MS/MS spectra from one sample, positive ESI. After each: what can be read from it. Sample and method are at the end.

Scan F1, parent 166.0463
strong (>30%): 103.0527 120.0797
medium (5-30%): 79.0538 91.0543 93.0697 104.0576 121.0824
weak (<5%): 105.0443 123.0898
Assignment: Low-mass fragments fit 93.0697 C7H9+, 91.0543 C7H7+. Retention time: 0.5 min.

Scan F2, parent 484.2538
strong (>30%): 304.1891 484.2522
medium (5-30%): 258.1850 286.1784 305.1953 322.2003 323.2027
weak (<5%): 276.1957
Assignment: Likely formula C24H37NO9 ([M+H]+, ion C24H38NO9+). (p = 0.90). Retention time: 0.7 min.
Peaks:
  m/z 258.1850 C17H24NO+
  m/z 276.1957 C17H26NO2+
  m/z 286.1784 C18H24NO2+
  m/z 304.1891 C18H26NO3+
  m/z 322.2003 C18H28NO4+
  m/z 484.2522 C24H38NO9+ (precursor)

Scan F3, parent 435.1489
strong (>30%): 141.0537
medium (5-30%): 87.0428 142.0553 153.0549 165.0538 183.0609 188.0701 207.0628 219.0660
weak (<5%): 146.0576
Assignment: Likely formula C18H26O12 ([M+H]+, ion C18H27O12+). A better scan would help confirm this. (p = 0.88). Retention time: 0.9 min.
Structure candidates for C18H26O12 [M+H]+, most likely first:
  O=C(OCC1OC(OCC(O)C(O)C(O)CO)C(O)C(O)C1O)c1ccc(O)cc1: 0.10
  not listed: 0.90
Peaks:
  m/z 87.0428 C4H7O2+
  m/z 141.0537 C7H9O3+
  m/z 165.0538 C9H9O3+
  m/z 207.0628 C11H11O4+

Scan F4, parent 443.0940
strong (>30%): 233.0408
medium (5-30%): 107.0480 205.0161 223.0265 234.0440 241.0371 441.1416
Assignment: Best ion formula, uncertain: C20H20NaO10+. (p = 0.70). Retention time: 1.2 min.
Peaks:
  m/z 107.0480 C7H7O+
  m/z 205.0161 C3H9O10+

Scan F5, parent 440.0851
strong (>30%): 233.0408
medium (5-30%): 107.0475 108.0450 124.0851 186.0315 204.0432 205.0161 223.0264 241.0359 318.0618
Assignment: Unknown. Retention time: 1.2 min.

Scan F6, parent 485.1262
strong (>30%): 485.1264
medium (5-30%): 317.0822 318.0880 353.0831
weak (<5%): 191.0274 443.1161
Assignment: Likely formula C19H26O13 ([M+Na]+, ion C19H26NaO13+). (p = 0.78). Retention time: 2.1 min.
Structure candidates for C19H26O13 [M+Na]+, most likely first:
  COc1cc(C(=O)OC2OC(COC3OCC(O)(CO)C3O)C(O)C(O)C2O)ccc1O: 0.35
  COc1cc(C(=O)OC2OC(CO)C(O)C(O)C2OC2OCC(O)(CO)C2O)ccc1O: 0.13
  Saccharumoside C, COC(=O)c1cc(OC2OC(COC3OCC(O)(CO)C3O)C(O)C(O)C2O)ccc1O: 0.05
  not listed: 0.47

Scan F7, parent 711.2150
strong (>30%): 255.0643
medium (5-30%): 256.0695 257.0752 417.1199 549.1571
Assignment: Best ion formula, uncertain: C32H39O18+. (p = 0.80). Retention time: 3.2 min.
Peaks:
  m/z 255.0643 C15H11O4+
  m/z 417.1199 C14H25O14+
  m/z 549.1571 C26H29O13+

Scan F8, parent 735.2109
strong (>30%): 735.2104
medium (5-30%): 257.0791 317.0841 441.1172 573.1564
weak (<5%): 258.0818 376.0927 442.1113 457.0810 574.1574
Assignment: [M+Na]+ of C32H40O18; a weak lead is Glucoquiritin apioside, O=C1CC(c2ccc(OC3OC(CO)C(O)C(O)C3OC3OCC(O)(CO)C3O)cc2)Oc2cc(OC3OC(CO)C(O)C(O)C3O)ccc21 or something close to it. (p = 0.58). Retention time: 3.3 min.
Structure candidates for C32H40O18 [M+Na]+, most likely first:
  Glucoquiritin apioside, O=C1CC(c2ccc(OC3OC(CO)C(O)C(O)C3OC3OCC(O)(CO)C3O)cc2)Oc2cc(OC3OC(CO)C(O)C(O)C3O)ccc21: 0.23
  not listed: 0.77
Peaks:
  m/z 257.0791 C15H13O4+
  m/z 457.0810 C15H21O16+
  m/z 735.2104 C32H40NaO18+ (precursor)

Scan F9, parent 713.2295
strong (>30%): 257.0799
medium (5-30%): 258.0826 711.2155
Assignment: Likely formula C32H40O18 ([M+H]+, ion C32H41O18+). Class: Flavonoids. (p = 0.75). Retention time: 3.3 min.
Structure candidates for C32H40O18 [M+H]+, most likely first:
  Glucoquiritin apioside, O=C1CC(c2ccc(OC3OC(CO)C(O)C(O)C3OC3OCC(O)(CO)C3O)cc2)Oc2cc(OC3OC(CO)C(O)C(O)C3O)ccc21: 0.30
  not listed: 0.70
Peaks:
  m/z 257.0799 C15H13O4+

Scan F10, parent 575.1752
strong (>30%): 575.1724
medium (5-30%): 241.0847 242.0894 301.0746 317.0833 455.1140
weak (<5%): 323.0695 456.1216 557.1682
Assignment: Likely formula C26H32O13 ([M+Na]+, ion C26H32NaO13+). A better scan would help confirm this. (p = 0.73). Retention time: 3.3 min.
Peaks:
  m/z 241.0847 C15H13O3+
  m/z 301.0746 C9H17O11+
  m/z 323.0695 C13H16NaO8+
  m/z 575.1724 C26H32NaO13+ (precursor)

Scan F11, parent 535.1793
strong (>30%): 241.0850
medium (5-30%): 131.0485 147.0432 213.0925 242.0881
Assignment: Best ion formula, uncertain: C26H31O12+. (p = 0.89). Retention time: 3.4 min.
Peaks:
  m/z 131.0485 C9H7O+
  m/z 147.0432 C9H7O2+
  m/z 241.0850 C15H13O3+

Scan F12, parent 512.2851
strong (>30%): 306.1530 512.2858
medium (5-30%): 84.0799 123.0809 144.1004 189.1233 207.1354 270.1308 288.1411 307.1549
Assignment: Low-mass fragments fit 123.0809 C8H11O+, 84.0799 C5H10N+. Possible markers: 84.0799 (lysine or pipecolate immonium). Retention time: 3.5 min.

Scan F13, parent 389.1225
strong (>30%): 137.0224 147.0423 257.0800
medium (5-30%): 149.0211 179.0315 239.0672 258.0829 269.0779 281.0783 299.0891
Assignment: Likely formula C20H20O8 ([M+H]+, ion C20H21O8+). (p = 0.84). Retention time: 3.7 min.
Peaks:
  m/z 137.0224 C7H5O3+
  m/z 147.0423 C9H7O2+
  m/z 149.0211 C8H5O3+
  m/z 179.0315 C9H7O4+
  m/z 239.0672 C15H11O3+
  m/z 257.0800 C15H13O4+
  m/z 269.0779 C16H13O4+
  m/z 281.0783 C17H13O4+
  m/z 299.0891 C17H15O5+ (C3H6O3 lost)

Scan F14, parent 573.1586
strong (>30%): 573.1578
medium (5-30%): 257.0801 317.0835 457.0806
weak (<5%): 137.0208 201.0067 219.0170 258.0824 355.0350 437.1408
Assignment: Likely Isoliquiritin apioside, O=C(C=Cc1ccc(OC2OC(CO)C(O)C(O)C2OC2OCC(O)(CO)C2O)cc1)c1ccc(O)cc1O or a close isomer (C26H30O13, [M+Na]+). A better scan would help confirm this. (p = 0.73). Retention time: 3.8 min.
Structure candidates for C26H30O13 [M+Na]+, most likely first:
  Neoliquiritin 2''-apioside, O=C1CC(c2ccc(O)cc2)Oc2cc(OC3OC(CO)C(O)C(O)C3OC3OCC(O)(CO)C3O)ccc21: 0.17
  Isoliquiritin apioside, O=C(C=Cc1ccc(OC2OC(CO)C(O)C(O)C2OC2OCC(O)(CO)C2O)cc1)c1ccc(O)cc1O: 0.11
  Licraside, O=C(C=Cc1ccc(O)cc1)c1ccc(OC2OC(CO)C(O)C(O)C2OC2OCC(O)(CO)C2O)cc1O: 0.06
  Liquiritin apioside, O=C1CC(c2ccc(OC3OC(CO)C(O)C(O)C3OC3OCC(O)(CO)C3O)cc2)Oc2cc(O)ccc21: 0.05
  not listed: 0.61
Peaks:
  m/z 257.0801 C15H13O4+
  m/z 573.1578 C26H30NaO13+ (precursor)

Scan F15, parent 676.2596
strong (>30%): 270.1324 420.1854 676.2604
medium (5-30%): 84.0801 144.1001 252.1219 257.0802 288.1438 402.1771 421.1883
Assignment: Candidate ion formulas, none certain: C33H42NO14+ 0.19. Low-mass fragments fit 84.0801 C5H10N+. Possible markers: 84.0801 (lysine or pipecolate immonium). Retention time: 3.8 min.

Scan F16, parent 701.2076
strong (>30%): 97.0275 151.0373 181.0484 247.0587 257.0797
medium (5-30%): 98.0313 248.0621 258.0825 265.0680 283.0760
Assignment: Best ion formula, uncertain: C34H37O16+. Another ion of the same compound would help confirm this. (p = 0.67). Retention time: 3.9 min.
Peaks:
  m/z 97.0275 C5H5O2+
  m/z 151.0373 C8H7O3+
  m/z 181.0484 C9H9O4+
  m/z 247.0587 C13H11O5+
  m/z 257.0797 C15H13O4+
  m/z 265.0680 C13H13O6+

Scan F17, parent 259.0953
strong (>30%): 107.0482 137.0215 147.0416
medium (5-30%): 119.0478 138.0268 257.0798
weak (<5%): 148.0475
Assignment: Likely formula C15H14O4 ([M+H]+, ion C15H15O4+). (p = 0.79). Retention time: 4.2 min.
Peaks:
  m/z 107.0482 C7H7O+
  m/z 119.0478 C8H7O+
  m/z 137.0215 C7H5O3+
  m/z 147.0416 C9H7O2+

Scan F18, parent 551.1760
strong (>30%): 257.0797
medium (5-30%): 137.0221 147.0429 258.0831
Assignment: Likely Isoliquiritin apioside, O=C(C=Cc1ccc(OC2OC(CO)C(O)C(O)C2OC2OCC(O)(CO)C2O)cc1)c1ccc(O)cc1O or a close isomer (C26H30O13, [M+H]+). Class: Flavonoids. (p = 0.72). Retention time: 4.3 min.
Structure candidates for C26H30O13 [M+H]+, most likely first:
  Neoliquiritin 2''-apioside, O=C1CC(c2ccc(O)cc2)Oc2cc(OC3OC(CO)C(O)C(O)C3OC3OCC(O)(CO)C3O)ccc21: 0.26
  Liquiritin apioside, O=C1CC(c2ccc(OC3OC(CO)C(O)C(O)C3OC3OCC(O)(CO)C3O)cc2)Oc2cc(O)ccc21: 0.16
  Isoliquiritin apioside, O=C(C=Cc1ccc(OC2OC(CO)C(O)C(O)C2OC2OCC(O)(CO)C2O)cc1)c1ccc(O)cc1O: 0.09
  Liguiritigenin-7-O-apiosyl-4'-O-glucoside, O=C1CC(c2ccc(OC3OC(CO)C(O)C(O)C3O)cc2)Oc2cc(OC3OCC(O)(CO)C3O)ccc21: 0.05
  not listed: 0.44
Peaks:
  m/z 137.0221 C7H5O3+
  m/z 147.0429 C9H7O2+
  m/z 257.0797 C15H13O4+

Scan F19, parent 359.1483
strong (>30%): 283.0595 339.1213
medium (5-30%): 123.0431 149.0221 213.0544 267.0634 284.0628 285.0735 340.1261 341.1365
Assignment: Best ion formula, uncertain: C20H23O6+. Some main peaks are unassigned, so the spectrum may be mixed. Retention time: 4.5 min.

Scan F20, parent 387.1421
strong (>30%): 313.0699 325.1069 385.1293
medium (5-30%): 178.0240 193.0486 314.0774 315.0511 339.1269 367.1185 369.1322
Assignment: Likely formula C21H22O7 ([M+H]+, ion C21H23O7+). (p = 0.82). Retention time: 4.5 min.
Structure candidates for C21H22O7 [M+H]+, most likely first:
  dodoviscin I, COc1c(-c2ccc(O)c(CCC(C)CO)c2)oc2cc(O)cc(O)c2c1=O: 0.32
  Wushanicaritin, COc1ccc(-c2oc3c(CCC(C)(C)O)c(O)cc(O)c3c(=O)c2O)cc1: 0.13
  Topazolin, COc1c(-c2ccc(O)cc2)oc2cc(O)c(CCC(C)(C)O)c(O)c2c1=O: 0.04
  not listed: 0.51
Peaks:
  m/z 193.0486 C10H9O4+
  m/z 313.0699 C17H13O6+ (C4H10O lost)
  m/z 325.1069 C19H17O5+ (C2H6O2 lost)
  m/z 369.1322 C21H21O6+ (H2O lost)

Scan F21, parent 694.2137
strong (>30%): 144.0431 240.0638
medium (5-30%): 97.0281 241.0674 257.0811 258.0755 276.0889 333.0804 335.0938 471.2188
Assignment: Candidate ion formulas, none certain: C35H36NO14+ 0.11. Retention time: 4.6 min.

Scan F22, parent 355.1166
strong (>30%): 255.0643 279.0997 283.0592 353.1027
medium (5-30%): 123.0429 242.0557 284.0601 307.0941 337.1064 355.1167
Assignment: Likely formula C20H18O6 ([M+H]+, ion C20H19O6+). (p = 0.82). Retention time: 4.7 min.
Peaks:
  m/z 123.0429 C7H7O2+
  m/z 255.0643 C15H11O4+
  m/z 279.0997 C18H15O3+ (C2H4O3 lost)
  m/z 283.0592 C16H11O5+ (C4H8O lost)
  m/z 307.0941 C19H15O4+ (CH4O2 lost)
  m/z 337.1064 C20H17O5+ (H2O lost)
  m/z 355.1167 C20H19O6+ (precursor)

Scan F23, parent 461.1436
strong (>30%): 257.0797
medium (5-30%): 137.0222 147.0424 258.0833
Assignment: Best ion formula, uncertain: C23H25O10+. (p = 0.74). Retention time: 4.8 min.
Peaks:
  m/z 137.0222 C7H5O3+
  m/z 147.0424 C9H7O2+
  m/z 257.0797 C15H13O4+

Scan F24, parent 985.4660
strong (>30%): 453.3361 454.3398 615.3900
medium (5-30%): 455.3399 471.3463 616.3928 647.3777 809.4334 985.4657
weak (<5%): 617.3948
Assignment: [M+H]+ of C48H72O21; a weak lead is CC1(C(=O)OC2OC(CO)C(O)C(O)C2O)CCC2(C)CCC3(C)C(=CC(=O)C4C5(C)CCC(OC6OC(C(=O)O)C(O)C(O)C6OC6OC(C(=O)O)C(O)C(O)C6O)C(C)(C)C5CCC43C)C2C1 or something close to it. (p = 0.62). Retention time: 4.9 min.
Structure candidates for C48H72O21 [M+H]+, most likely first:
  CC1(C(=O)OC2OC(CO)C(O)C(O)C2O)CCC2(C)CCC3(C)C(=CC(=O)C4C5(C)CCC(OC6OC(C(=O)O)C(O)C(O)C6OC6OC(C(=O)O)C(O)C(O)C6O)C(C)(C)C5CCC43C)C2C1: 0.62
  CC1(C(=O)O)CCC2(C)CCC3(C)C(=CC(=O)C4C5(C)CCC(OC6OC(C(=O)O)C(O)C(O)C6OC6OC(C(=O)O)C(O)C(O)C6OC6OC(CO)C(O)C(O)C6O)C(C)(C)C5CCC43C)C2C1: 0.06
  CC12CCC(C)(C(=O)O)C(C3OC(CO)C(O)C(O)C3O)C1C1=CC(=O)C3C4(C)CCC(OC5OC(C(=O)O)C(O)C(O)C5OC5OC(C(=O)O)C(O)C(O)C5O)C(C)(C)C4CCC3(C)C1(C)CC2: 0.04
  CC1(C(=O)O)CCC2(C)CCC3(C)C(=CC(=O)C4C5(C)CCC(OC6OC(C(=O)O)C(O)C(O)C6OC6OC(C(=O)O)C(OC7OC(CO)C(O)C(O)C7O)C(O)C6O)C(C)(C)C5CCC43C)C2C1: 0.03
  not listed: 0.25
Peaks:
  m/z 471.3463 C30H47O4+
  m/z 615.3900 C29H59O13+
  m/z 985.4657 C48H73O21+ (precursor)

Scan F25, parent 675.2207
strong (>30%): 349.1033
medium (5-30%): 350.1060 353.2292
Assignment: Candidate ion formulas, none certain: C40H35O10+ 0.17. Retention time: 5.2 min.

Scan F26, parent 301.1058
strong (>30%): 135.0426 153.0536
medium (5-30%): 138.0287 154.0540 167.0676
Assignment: Best ion formula, uncertain: C17H17O5+. (p = 0.63). Retention time: 5.2 min.
Peaks:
  m/z 135.0426 C8H7O2+
  m/z 153.0536 C8H9O3+
  m/z 167.0676 C9H11O3+

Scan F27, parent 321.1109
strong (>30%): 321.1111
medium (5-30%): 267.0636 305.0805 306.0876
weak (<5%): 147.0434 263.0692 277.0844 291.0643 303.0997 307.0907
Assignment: Likely formula C20H16O4 ([M+H]+, ion C20H17O4+). (p = 0.77). Retention time: 5.3 min.
Peaks:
  m/z 147.0434 C9H7O2+
  m/z 263.0692 C17H11O3+ (C3H6O lost)
  m/z 267.0636 C16H11O4+ (C4H6 lost)
  m/z 277.0844 C18H13O3+ (C2H4O lost)
  m/z 291.0643 C18H11O4+ (C2H6 lost)
  m/z 303.0997 C20H15O3+ (H2O lost)
  m/z 305.0805 C19H13O4+ (CH4 lost)
  m/z 321.1111 C20H17O4+ (precursor)

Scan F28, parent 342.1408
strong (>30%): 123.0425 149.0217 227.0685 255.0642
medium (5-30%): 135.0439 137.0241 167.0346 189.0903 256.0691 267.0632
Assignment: Composition C20H21O5+; not identified further. What was isolated is the M+1 isotope of that ion. (p = 0.92). Retention time: 5.4 min.

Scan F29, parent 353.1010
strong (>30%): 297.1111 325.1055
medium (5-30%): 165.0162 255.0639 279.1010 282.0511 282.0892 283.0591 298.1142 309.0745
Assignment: Likely formula C20H16O6 ([M+H]+, ion C20H17O6+). (p = 0.76). Retention time: 5.4 min.
Peaks:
  m/z 165.0162 C8H5O4+
  m/z 255.0639 C15H11O4+ (C5H6O2 lost)
  m/z 279.1010 C18H15O3+ (C2H2O3 lost)
  m/z 283.0591 C16H11O5+ (C4H6O lost)
  m/z 297.1111 C18H17O4+ (C2O2 lost)
  m/z 309.0745 C18H13O5+ (C2H4O lost)
  m/z 325.1055 C19H17O5+ (CO lost)

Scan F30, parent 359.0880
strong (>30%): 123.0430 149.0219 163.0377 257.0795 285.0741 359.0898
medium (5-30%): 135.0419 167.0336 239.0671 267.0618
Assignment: Candidate ion formulas, none certain: C20H16NaO5+ 0.20; C17H15N2O7+ 0.19. Retention time: 5.6 min.

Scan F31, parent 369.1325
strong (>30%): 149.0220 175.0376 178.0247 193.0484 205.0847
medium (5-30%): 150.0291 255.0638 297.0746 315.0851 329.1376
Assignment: Likely formula C21H20O6 ([M+H]+, ion C21H21O6+). (p = 0.77). Retention time: 5.6 min.
Peaks:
  m/z 149.0220 C8H5O3+
  m/z 175.0376 C10H7O3+
  m/z 193.0484 C10H9O4+
  m/z 205.0847 C12H13O3+
  m/z 255.0638 C15H11O4+
  m/z 297.0746 C17H13O5+ (C4H8O lost)
  m/z 315.0851 C17H15O6+ (C4H6 lost)

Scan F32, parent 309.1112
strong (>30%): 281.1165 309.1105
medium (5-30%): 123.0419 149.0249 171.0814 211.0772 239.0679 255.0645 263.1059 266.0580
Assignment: Likely formula C19H16O4 ([M+H]+, ion C19H17O4+). (p = 0.78). Retention time: 5.7 min.
Structure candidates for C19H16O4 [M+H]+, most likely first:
  4-(7,7-dimethylfuro[2,3-f]chromen-2-yl)benzene-1,3-diol, CC1(C)C=Cc2c(ccc3cc(-c4ccc(O)cc4O)oc23)O1: 0.08
  5-(7,7-dimethylfuro[2,3-f]chromen-2-yl)benzene-1,3-diol, CC1(C)C=Cc2c(ccc3cc(-c4cc(O)cc(O)c4)oc23)O1: 0.06
  not listed: 0.86
Peaks:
  m/z 123.0419 C7H7O2+
  m/z 239.0679 C15H11O3+ (C4H6O lost)
  m/z 255.0645 C15H11O4+ (C4H6 lost)
  m/z 263.1059 C18H15O2+ (CH2O2 lost)
  m/z 281.1165 C18H17O3+ (CO lost)
  m/z 309.1105 C19H17O4+ (precursor)

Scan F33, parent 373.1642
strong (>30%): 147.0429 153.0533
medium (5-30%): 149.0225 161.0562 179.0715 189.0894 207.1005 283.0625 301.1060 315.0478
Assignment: Best ion formula, uncertain: C21H25O6+. (p = 0.75). Retention time: 5.7 min.
Peaks:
  m/z 147.0429 C9H7O2+
  m/z 149.0225 C8H5O3+
  m/z 153.0533 C8H9O3+
  m/z 189.0894 C12H13O2+
  m/z 207.1005 C12H15O3+
  m/z 301.1060 C17H17O5+ (C4H8O lost)

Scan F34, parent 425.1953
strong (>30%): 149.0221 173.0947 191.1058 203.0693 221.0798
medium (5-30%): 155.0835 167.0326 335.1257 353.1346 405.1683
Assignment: Likely formula C25H28O6 ([M+H]+, ion C25H29O6+). (p = 0.90). Retention time: 5.7 min.
Peaks:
  m/z 149.0221 C8H5O3+
  m/z 155.0835 C12H11+
  m/z 167.0326 C8H7O4+
  m/z 173.0947 C12H13O+
  m/z 191.1058 C12H15O2+
  m/z 203.0693 C12H11O3+
  m/z 221.0798 C12H13O4+
  m/z 335.1257 C21H19O4+ (C4H10O2 lost)
  m/z 353.1346 C21H21O5+ (C4H8O lost)

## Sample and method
Source given for the study: food metagenome
MS platform: maXis
Study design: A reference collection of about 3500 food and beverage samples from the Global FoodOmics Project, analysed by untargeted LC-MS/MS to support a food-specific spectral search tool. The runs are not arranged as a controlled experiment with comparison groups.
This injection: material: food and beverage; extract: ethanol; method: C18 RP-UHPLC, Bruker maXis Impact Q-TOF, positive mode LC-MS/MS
Project: Global Foodomics dataset 3500
Keywords: food
